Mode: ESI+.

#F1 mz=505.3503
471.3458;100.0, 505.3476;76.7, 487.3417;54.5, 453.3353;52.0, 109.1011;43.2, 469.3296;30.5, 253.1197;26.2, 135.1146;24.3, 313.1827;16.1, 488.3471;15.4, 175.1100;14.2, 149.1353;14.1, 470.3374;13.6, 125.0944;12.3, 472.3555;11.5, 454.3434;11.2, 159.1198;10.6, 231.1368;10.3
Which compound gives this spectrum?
Best ion formula, uncertain: C30H49O6+. tR 3.9 min.

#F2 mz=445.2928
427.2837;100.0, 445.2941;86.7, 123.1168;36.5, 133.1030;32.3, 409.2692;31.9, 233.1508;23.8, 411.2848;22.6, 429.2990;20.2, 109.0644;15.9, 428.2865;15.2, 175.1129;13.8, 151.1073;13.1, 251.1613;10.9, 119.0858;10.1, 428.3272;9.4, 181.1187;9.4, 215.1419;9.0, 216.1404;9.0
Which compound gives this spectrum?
Best ion formula, uncertain: C27H41O5+. tR 4.0 min.

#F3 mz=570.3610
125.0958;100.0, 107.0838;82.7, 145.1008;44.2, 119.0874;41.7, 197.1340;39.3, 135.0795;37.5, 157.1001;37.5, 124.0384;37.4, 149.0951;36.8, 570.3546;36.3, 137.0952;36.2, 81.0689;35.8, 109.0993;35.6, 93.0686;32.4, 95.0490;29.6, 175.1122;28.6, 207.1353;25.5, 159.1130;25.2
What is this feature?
Best ion formula, uncertain: C30H52NO9+. Another ion of the same compound would help confirm this. Confidence 0.50. tR 4.0 min.
Peak formulas, by exact mass: 570.3546 = C30H52NO9+ (precursor); 157.1001 = C12H13+; 149.0951 = C10H13O+; 145.1008 = C11H13+; 137.0952 = C9H13O+; 135.0795 = C9H11O+; 125.0958 = C8H13O+; 124.0384 = C6H6NO2+; 95.0490 = C6H7O+; 93.0686 = C7H9+; 81.0689 = C6H9+

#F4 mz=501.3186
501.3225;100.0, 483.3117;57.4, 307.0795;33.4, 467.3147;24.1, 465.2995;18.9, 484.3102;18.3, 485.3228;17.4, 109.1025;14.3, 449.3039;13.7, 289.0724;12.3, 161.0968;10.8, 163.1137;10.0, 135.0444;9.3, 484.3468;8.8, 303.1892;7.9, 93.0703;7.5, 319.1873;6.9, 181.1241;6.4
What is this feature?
Fragments with one fitting formula: 93.0703 C7H9+. Formula: undetermined. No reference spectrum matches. tR 4.0 min.

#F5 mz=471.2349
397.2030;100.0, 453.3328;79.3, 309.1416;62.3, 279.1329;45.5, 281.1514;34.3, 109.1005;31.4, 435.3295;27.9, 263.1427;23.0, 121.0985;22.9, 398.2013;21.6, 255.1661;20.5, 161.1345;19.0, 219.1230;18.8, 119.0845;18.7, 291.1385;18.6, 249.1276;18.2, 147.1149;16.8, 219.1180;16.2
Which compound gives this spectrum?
Best ion formula, uncertain: C25H36NaO7+. tR 4.0 min.

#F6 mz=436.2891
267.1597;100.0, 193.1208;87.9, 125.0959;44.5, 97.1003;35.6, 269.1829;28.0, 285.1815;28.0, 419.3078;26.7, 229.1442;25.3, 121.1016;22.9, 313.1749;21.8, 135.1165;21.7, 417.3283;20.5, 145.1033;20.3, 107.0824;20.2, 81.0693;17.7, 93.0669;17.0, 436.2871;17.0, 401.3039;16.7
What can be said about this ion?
Fragments with one fitting formula: 135.1165 C10H15+, 125.0959 C8H13O+, 97.1003 C7H13+, 81.0693 C6H9+. Formula: undetermined. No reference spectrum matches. tR 4.0 min.

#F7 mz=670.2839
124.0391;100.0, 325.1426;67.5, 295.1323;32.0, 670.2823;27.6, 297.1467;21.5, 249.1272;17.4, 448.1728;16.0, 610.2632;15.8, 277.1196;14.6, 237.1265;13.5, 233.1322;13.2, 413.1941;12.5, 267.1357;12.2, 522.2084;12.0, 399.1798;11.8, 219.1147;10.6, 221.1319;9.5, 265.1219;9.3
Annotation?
Likely formula C35H43NO12 ([M+H]+, ion C35H44NO12+). Confidence 0.86. tR 4.1 min.
Peak formulas, by exact mass: 670.2823 = C35H44NO12+ (precursor); 610.2632 = C33H40NO10+; 522.2084 = C29H32NO8+; 448.1728 = C26H26NO6+; 413.1941 = C24H29O6+; 399.1798 = C23H27O6+; 325.1426 = C20H21O4+; 297.1467 = C19H21O3+; 295.1323 = C19H19O3+; 277.1196 = C19H17O2+; 267.1357 = C18H19O2+; 265.1219 = C18H17O2+; 249.1272 = C18H17O+; 237.1265 = C17H17O+; 233.1322 = C18H17+; 221.1319 = C17H17+; 219.1147 = C17H15+; 124.0391 = C6H6NO2+

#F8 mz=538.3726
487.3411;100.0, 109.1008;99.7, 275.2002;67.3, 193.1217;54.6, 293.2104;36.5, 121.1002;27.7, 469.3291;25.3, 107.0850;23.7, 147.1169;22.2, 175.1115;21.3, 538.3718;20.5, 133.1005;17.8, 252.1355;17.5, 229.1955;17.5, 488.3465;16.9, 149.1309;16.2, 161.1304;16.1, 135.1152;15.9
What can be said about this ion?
Likely formula C30H48O7 ([M+NH4]+, ion C30H52NO7+). Confidence 0.96. tR 4.1 min.
Peak formulas, by exact mass: 538.3718 = C30H52NO7+ (precursor); 293.2104 = C18H29O3+; 275.2002 = C18H27O2+; 252.1355 = C14H20O4+•; 193.1217 = C12H17O2+; 175.1115 = C12H15O+; 147.1169 = C11H15+; 135.1152 = C10H15+; 109.1008 = C8H13+; 107.0850 = C8H11+

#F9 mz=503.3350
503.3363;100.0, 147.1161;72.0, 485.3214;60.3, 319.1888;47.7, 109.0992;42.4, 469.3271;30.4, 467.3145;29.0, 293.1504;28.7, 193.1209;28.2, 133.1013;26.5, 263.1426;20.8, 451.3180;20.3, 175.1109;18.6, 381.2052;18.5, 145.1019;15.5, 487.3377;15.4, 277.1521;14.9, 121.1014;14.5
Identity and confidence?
Ion formula C30H47O6+; adduct and structure open. A better scan would help confirm this. tR 4.2 min.

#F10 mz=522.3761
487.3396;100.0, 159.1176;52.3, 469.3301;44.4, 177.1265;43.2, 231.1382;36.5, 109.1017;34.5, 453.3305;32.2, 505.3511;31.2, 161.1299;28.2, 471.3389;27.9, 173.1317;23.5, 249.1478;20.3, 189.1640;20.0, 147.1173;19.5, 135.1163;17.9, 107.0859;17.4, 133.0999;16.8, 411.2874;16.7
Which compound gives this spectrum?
Likely formula C30H48O6 ([M+NH4]+, ion C30H52NO6+). Confidence 0.77. tR 4.2 min.
Peak formulas, by exact mass: 505.3511 = C30H49O6+; 487.3396 = C30H47O5+; 469.3301 = C30H45O4+; 411.2874 = C27H39O3+; 249.1478 = C15H21O3+; 231.1382 = C15H19O2+; 189.1640 = C14H21+; 177.1265 = C12H17O+; 173.1317 = C13H17+; 135.1163 = C10H15+; 107.0859 = C8H11+

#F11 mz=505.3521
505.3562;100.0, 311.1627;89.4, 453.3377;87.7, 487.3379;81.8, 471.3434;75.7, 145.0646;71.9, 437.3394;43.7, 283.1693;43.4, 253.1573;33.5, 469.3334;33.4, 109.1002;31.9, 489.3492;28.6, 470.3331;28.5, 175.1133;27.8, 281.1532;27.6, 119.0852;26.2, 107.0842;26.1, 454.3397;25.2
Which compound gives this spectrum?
Fragments with one fitting formula: 119.0852 C9H11+, 109.1002 C8H13+, 107.0842 C8H11+. Formula: undetermined. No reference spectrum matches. tR 4.3 min.

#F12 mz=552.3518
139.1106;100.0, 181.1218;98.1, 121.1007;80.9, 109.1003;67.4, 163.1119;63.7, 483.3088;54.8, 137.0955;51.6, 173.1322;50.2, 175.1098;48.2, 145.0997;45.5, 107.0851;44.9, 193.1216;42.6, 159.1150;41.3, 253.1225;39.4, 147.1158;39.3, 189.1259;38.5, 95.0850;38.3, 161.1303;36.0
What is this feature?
Best ion formula, uncertain: C30H50NO8+. Confidence 0.84. tR 4.3 min.
Peak formulas, by exact mass: 253.1225 = C17H17O2+; 193.1216 = C12H17O2+; 189.1259 = C13H17O+; 181.1218 = C11H17O2+; 175.1098 = C12H15O+; 173.1322 = C13H17+; 163.1119 = C11H15O+; 147.1158 = C11H15+; 145.0997 = C11H13+; 139.1106 = C9H15O+; 137.0955 = C9H13O+; 109.1003 = C8H13+; 107.0851 = C8H11+; 95.0850 = C7H11+

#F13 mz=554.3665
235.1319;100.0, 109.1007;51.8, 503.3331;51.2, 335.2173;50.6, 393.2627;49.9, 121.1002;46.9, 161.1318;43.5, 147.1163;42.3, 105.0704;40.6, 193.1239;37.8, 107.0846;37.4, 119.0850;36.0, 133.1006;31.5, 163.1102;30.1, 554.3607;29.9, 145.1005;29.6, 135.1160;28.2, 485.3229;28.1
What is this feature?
Best ion formula, uncertain: C30H52NO8+. Confidence 0.80. tR 4.3 min.
Peak formulas, by exact mass: 554.3607 = C30H52NO8+ (precursor); 393.2627 = C23H37O5+; 235.1319 = C14H19O3+; 163.1102 = C11H15O+; 147.1163 = C11H15+; 145.1005 = C11H13+; 135.1160 = C10H15+; 119.0850 = C9H11+; 109.1007 = C8H13+; 107.0846 = C8H11+; 105.0704 = C8H9+

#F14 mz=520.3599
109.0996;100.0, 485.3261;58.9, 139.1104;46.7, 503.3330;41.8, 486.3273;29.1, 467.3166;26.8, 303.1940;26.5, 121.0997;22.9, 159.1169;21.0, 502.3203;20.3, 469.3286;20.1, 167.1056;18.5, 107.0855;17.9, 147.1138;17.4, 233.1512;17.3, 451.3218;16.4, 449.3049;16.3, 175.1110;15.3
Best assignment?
Best ion formula, uncertain: C30H50NO6+. A better scan would help confirm this. Confidence 0.71. tR 4.3 min.
Peak formulas, by exact mass: 503.3330 = C30H47O6+; 485.3261 = C30H45O5+; 449.3049 = C30H41O3+; 303.1940 = C19H27O3+; 233.1512 = C15H21O2+; 175.1110 = C12H15O+; 167.1056 = C10H15O2+; 159.1169 = C12H15+; 139.1104 = C9H15O+; 107.0855 = C8H11+

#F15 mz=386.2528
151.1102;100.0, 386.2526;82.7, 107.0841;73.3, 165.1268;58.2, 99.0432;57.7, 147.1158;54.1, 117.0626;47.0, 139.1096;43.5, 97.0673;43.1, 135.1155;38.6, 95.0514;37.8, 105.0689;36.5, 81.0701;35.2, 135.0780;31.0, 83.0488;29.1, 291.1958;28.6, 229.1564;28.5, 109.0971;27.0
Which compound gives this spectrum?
Best ion formula, uncertain: C20H36NO6+. tR 4.3 min.

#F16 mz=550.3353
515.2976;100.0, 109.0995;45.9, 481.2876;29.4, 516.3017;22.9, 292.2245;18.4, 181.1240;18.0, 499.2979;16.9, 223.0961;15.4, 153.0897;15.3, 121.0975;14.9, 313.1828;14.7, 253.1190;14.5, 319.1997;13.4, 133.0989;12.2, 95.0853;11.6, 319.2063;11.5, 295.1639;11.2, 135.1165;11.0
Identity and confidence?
Best ion formula, uncertain: C30H48NO8+. tR 4.4 min.

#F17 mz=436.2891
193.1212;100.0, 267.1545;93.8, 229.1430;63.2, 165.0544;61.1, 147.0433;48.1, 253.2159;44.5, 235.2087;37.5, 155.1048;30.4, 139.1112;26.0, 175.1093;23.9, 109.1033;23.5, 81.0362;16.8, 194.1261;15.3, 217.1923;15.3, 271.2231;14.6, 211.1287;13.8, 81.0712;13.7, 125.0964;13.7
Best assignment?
Fragments with one fitting formula: 125.0964 C8H13O+. Formula: undetermined. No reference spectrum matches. tR 4.4 min.

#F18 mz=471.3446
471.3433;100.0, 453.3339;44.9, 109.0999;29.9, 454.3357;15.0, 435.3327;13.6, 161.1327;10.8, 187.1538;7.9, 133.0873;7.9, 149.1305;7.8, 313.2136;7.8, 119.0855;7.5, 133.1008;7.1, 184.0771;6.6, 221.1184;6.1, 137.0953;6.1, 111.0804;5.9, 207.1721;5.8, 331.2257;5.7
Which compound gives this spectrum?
Likely formula C30H46O4 ([M+H]+, ion C30H47O4+). Confidence 0.78. tR 4.4 min.
Structure candidates for C30H46O4 [M+H]+, most likely first: CC(=CCCC(CO)C1CCC2(C)C3=C(CCC12C)C1(C)CCC(=O)C(C)(C)C1CC3)C(=O)O: 22%; not listed: 78%
Peak formulas, by exact mass: 471.3433 = C30H47O4+ (precursor); 453.3339 = C30H45O3+; 331.2257 = C21H31O3+; 313.2136 = C21H29O2+; 207.1721 = C14H23O+; 137.0953 = C9H13O+; 119.0855 = C9H11+; 111.0804 = C7H11O+; 109.0999 = C8H13+

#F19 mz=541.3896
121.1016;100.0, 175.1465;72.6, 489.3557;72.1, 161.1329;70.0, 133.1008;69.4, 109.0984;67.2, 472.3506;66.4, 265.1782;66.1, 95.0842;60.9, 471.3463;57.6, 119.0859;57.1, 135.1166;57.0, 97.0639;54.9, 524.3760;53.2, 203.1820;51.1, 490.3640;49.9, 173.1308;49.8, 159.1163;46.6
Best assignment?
Fragments with one fitting formula: 159.1163 C12H15+, 135.1166 C10H15+, 119.0859 C9H11+, 95.0842 C7H11+. Formula: undetermined. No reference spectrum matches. tR 4.4 min.

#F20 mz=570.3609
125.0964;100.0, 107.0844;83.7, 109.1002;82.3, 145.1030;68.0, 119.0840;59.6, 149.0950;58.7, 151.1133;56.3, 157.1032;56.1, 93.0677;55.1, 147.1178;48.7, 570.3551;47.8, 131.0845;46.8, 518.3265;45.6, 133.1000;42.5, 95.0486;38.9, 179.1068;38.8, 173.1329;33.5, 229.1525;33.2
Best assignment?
Best ion formula, uncertain: C30H52NO9+. A better scan would help confirm this. tR 4.4 min.

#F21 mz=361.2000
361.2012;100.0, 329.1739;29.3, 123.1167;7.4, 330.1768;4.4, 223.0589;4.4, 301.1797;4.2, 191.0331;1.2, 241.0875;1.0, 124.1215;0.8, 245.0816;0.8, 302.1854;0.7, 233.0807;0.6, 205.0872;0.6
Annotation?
Best ion formula, uncertain: C21H29O5+. Confidence 0.53. tR 4.5 min.
Peak formulas, by exact mass: 361.2012 = C21H29O5+ (precursor); 329.1739 = C20H25O4+; 301.1797 = C19H25O3+; 223.0589 = C11H11O5+; 123.1167 = C9H15+

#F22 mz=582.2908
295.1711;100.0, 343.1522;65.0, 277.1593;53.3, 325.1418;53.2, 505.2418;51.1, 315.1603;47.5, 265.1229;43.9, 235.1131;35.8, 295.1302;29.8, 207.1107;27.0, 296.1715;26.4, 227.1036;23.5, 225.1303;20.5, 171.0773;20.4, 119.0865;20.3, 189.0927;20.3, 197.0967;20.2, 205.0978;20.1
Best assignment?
Best ion formula, uncertain: C29H44NO11+. A better scan would help confirm this. tR 4.5 min.

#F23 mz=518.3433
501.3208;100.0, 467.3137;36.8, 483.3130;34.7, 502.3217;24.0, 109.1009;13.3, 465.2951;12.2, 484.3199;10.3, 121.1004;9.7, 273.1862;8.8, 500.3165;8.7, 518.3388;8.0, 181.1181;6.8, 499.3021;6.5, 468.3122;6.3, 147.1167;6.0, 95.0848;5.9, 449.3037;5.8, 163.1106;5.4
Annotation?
Likely formula C30H44O6 ([M+NH4]+, ion C30H48NO6+). A better scan would help confirm this. Confidence 0.76. tR 4.5 min.
Peak formulas, by exact mass: 501.3208 = C30H45O6+; 465.2951 = C30H41O4+; 163.1106 = C11H15O+; 147.1167 = C11H15+; 109.1009 = C8H13+; 95.0848 = C7H11+

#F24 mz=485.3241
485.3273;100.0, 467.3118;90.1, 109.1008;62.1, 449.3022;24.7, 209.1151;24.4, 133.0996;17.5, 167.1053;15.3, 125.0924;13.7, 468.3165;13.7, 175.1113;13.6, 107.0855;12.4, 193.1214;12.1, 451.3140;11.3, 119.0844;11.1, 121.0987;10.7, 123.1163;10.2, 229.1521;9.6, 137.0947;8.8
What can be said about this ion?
Best ion formula, uncertain: C30H45O5+. Confidence 0.85. tR 4.6 min.
Peak formulas, by exact mass: 485.3273 = C30H45O5+ (precursor); 467.3118 = C30H43O4+; 449.3022 = C30H41O3+; 209.1151 = C12H17O3+; 193.1214 = C12H17O2+; 175.1113 = C12H15O+; 167.1053 = C10H15O2+; 137.0947 = C9H13O+; 123.1163 = C9H15+; 119.0844 = C9H11+; 109.1008 = C8H13+; 107.0855 = C8H11+

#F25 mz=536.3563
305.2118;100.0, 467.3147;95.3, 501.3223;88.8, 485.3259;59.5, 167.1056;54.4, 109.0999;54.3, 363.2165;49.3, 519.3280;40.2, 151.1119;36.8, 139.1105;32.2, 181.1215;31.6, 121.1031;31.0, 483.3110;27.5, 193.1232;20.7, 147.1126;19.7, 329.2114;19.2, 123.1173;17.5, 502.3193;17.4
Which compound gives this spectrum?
Likely formula C30H46O7 ([M+NH4]+, ion C30H50NO7+). tR 4.6 min.

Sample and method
Organism or sample type: Euphorbia myrsinites
Instrument: Maxis II q-TOF
Preparation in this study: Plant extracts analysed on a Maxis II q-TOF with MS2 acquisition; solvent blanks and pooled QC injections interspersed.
Data set: Various plant parts
Repository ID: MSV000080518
